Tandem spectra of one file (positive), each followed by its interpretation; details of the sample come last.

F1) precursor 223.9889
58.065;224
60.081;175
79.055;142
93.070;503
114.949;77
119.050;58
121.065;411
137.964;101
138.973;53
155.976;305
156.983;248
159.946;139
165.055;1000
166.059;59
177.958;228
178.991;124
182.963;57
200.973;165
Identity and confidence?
Formula: undetermined. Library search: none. The spectrum may be mixed. RT 4.9 min. Energy setting: 30.

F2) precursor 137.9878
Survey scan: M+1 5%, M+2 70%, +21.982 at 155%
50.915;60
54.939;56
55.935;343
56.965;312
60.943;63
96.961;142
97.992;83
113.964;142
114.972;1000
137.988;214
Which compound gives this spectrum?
Reads as inorganic or metal-containing ion. RT 4.9 min. Energy setting: 30.

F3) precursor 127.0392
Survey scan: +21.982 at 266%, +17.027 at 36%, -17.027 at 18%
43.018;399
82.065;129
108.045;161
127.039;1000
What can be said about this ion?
Ion formula probably C6H7O3+. RT 4.9 min. Energy setting: 30.
Fragment ions: m/z 127.039 precursor | m/z 43.018 C2H3O+ loss of C4H4O2

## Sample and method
MS platform: Thermo Orbitrap Exploris 120
Method: positive ion mode
Material: sterilized milk culture
Group: psychrophile
Treatment: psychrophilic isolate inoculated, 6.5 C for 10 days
Strain: isolate D73
This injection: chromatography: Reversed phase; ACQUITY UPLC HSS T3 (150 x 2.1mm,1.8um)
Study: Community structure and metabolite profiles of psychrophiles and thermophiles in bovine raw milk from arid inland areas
